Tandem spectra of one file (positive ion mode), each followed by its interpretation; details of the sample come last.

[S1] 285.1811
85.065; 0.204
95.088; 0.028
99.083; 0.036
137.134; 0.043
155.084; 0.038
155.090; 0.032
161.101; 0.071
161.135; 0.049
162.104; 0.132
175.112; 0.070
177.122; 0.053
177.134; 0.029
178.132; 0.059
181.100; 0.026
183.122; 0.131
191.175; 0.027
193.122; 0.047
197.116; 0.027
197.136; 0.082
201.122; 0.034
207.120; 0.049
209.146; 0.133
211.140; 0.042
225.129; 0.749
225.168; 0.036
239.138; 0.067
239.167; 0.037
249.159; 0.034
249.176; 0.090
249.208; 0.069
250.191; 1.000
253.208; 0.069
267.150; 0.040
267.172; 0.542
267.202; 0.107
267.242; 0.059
Ion formula probably C19H25O2+. This scan alone may not settle the call. Retention time: 20.7 min.

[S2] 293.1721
181.049; 0.164 "C9H9O4+"
191.109; 0.022
195.103; 0.034
209.119; 0.187 "C12H17O3+ loss of C5H8O"
219.105; 0.034
237.114; 1.000 "C13H17O4+ loss of C4H8"
239.176; 0.022
265.179; 0.034
275.169; 0.041
275.203; 0.143
293.172; 0.186
Likely formula C17H24O4 ([M+H]+, ion C17H25O4+). Retention time: 20.7 min.

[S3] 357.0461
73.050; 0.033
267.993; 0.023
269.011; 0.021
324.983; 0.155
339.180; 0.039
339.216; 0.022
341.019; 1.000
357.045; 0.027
Likely siloxane background ion. Retention time: 20.7 min.

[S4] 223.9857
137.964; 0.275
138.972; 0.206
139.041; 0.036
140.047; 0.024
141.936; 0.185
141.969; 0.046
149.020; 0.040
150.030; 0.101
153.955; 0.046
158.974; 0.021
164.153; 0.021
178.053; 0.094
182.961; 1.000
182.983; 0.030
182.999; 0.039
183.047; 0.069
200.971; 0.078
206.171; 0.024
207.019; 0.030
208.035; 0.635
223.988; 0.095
Likely inorganic or metal-containing ion. Retention time: 20.8 min.

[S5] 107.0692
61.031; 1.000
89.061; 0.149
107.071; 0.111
Composition C4H11O3+; not identified further. This scan alone may not settle the call. Much of the strong signal is not assigned to this ion. Retention time: 20.8 min.

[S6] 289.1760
201.089; 1.000 "C11H14NaO2+ loss of C5H12O"
259.130; 0.140 "C14H20NaO3+ loss of C2H6"
271.206; 0.091
289.178; 0.221 "C16H26NaO3+ (precursor)"
Ion formula probably C16H26NaO3+. This ion alone may not settle the call. Retention time: 20.8 min.

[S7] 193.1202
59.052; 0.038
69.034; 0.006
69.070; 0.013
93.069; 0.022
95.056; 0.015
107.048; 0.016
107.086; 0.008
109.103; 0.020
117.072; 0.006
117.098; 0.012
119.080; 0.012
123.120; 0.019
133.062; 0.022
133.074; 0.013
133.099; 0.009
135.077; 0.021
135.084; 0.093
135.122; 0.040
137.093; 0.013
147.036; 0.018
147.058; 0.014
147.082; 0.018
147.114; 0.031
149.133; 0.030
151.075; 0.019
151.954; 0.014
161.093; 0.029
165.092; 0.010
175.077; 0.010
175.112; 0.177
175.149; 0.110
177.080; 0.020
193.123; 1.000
Ion formula probably C12H17O2+. Retention time: 20.8 min.

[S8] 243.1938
57.071; 0.031
71.089; 0.074
81.070; 0.052 "C6H9+"
83.088; 0.042 "C6H11+"
95.085; 0.109 "C7H11+"
103.077; 0.023
109.103; 0.161 "C8H13+"
123.119; 0.029
137.136; 0.040
141.093; 0.020
143.957; 0.031
149.154; 0.028
151.106; 0.028
155.088; 0.036
155.106; 0.021
155.144; 0.050 "C10H19O+ loss of C4H8O2"
156.015; 0.029
165.164; 0.213 "C12H21+ loss of C2H6O3"
167.145; 0.022
169.063; 0.022
183.175; 1.000 "C12H23O+ loss of C2H4O2"
185.153; 0.063 "C11H21O2+ loss of C3H6O"
189.168; 0.095
193.109; 0.032
197.142; 0.065
197.184; 0.024
201.057; 0.041
201.192; 0.041
201.995; 0.041
205.114; 0.025
207.171; 0.050
225.141; 0.055
225.174; 0.163
225.185; 0.030
225.201; 0.026
225.224; 0.045
Likely formula C14H26O3 ([M+H]+, ion C14H27O3+). Retention time: 20.8 min.

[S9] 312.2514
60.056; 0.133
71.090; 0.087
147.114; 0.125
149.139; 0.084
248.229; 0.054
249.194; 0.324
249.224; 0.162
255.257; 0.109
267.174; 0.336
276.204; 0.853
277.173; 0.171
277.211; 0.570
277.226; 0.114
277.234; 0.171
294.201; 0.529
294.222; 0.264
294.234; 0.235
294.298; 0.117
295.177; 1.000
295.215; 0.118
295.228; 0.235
Ion formula probably C18H34NO3+. This ion alone may not settle the call. Retention time: 20.8 min.

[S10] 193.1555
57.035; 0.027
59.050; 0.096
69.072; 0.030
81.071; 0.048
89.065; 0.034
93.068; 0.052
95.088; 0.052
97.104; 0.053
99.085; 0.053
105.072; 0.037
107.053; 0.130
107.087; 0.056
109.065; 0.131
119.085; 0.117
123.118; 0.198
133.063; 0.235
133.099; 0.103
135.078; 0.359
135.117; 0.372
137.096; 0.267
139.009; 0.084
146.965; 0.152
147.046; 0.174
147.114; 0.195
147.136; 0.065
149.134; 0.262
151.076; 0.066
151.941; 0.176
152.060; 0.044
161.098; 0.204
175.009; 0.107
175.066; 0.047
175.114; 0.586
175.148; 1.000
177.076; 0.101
Ion formula probably C13H21O+. This scan alone may not settle the call. Retention time: 20.9 min.

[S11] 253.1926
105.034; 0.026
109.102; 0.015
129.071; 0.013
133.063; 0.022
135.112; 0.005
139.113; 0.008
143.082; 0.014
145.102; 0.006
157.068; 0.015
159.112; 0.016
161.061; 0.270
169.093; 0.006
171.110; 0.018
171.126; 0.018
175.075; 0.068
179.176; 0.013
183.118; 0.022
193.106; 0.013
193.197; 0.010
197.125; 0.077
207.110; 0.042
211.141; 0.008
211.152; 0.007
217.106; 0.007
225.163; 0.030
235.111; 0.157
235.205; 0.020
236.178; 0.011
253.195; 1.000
Ion formula probably C19H25+. This ion alone may not settle the call. Retention time: 20.9 min.

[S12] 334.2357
136.055; 0.043
171.109; 0.023
173.059; 0.047 "C11H9O2+"
197.130; 0.036
203.062; 0.025
241.188; 0.022
253.196; 1.000 "C19H25+ loss of CH7NO3"
271.207; 0.794 "C19H27O+ loss of CH5NO2"
299.205; 0.065
317.225; 0.031
Likely formula C20H28O3 ([M+NH4]+, ion C20H32NO3+). Retention time: 20.9 min.

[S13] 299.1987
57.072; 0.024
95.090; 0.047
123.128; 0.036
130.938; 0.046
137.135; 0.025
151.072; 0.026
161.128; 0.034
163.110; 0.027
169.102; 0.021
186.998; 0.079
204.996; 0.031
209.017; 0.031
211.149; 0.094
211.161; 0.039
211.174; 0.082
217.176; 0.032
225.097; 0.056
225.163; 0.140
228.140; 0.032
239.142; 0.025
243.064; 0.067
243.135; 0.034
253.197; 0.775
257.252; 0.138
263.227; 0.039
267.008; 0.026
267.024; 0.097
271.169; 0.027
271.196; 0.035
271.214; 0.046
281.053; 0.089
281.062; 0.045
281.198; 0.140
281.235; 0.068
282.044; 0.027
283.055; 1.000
Ion formula probably C20H27O2+. Retention time: 20.9 min.

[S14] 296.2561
57.072; 0.032
69.071; 0.030
93.068; 0.022
95.088; 0.050
111.045; 0.032
121.107; 0.040
123.124; 0.028
135.123; 0.066
137.096; 0.048 "C9H13O+"
139.109; 0.042
141.128; 0.314 "C9H17O+"
147.114; 0.037
151.148; 0.031
152.111; 0.025
153.127; 0.059 "C10H17O+"
159.129; 0.032
173.133; 0.031
183.139; 0.125 "C11H19O2+"
189.152; 0.028
233.222; 0.024
243.206; 0.025
243.212; 0.048 "C18H27+ loss of 2 H2O + NH3"
243.232; 0.032
250.237; 0.056
251.228; 0.075
261.224; 0.182 "C18H29O+ loss of H2O + NH3"
261.236; 0.025
278.181; 0.025
278.218; 0.308
278.243; 0.078
279.232; 1.000 "C18H31O2+ loss of NH3"
296.256; 0.827 "C18H34NO2+ (precursor)"
Ion formula probably C18H34NO2+. Retention time: 20.9 min.

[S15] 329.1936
55.020; 0.106
69.073; 0.034
98.981; 0.020
98.988; 0.020
113.060; 1.000 "C6H9O2+"
141.093; 0.879 "C8H13O2+"
253.194; 0.104
271.261; 0.044
271.277; 0.022
311.176; 0.036
Ion formula probably C17H29O6+. This ion alone may not settle the call. Retention time: 20.9 min.

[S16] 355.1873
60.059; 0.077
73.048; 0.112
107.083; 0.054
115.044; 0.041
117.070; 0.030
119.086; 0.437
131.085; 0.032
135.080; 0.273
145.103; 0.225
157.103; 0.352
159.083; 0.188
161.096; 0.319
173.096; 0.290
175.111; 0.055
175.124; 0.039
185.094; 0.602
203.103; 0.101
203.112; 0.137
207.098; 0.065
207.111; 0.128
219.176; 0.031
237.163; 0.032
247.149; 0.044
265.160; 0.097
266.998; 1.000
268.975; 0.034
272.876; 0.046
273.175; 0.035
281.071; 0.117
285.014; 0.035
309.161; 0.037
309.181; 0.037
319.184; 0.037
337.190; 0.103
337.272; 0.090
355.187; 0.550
Likely formula C22H26O4 ([M+H]+, ion C22H27O4+). Retention time: 20.9 min.

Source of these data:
Mass spectrometer: TripleTOF 5600
Run type: medium control
Treatment: 1 M NaCl (optimal)
Material: culture medium
Method: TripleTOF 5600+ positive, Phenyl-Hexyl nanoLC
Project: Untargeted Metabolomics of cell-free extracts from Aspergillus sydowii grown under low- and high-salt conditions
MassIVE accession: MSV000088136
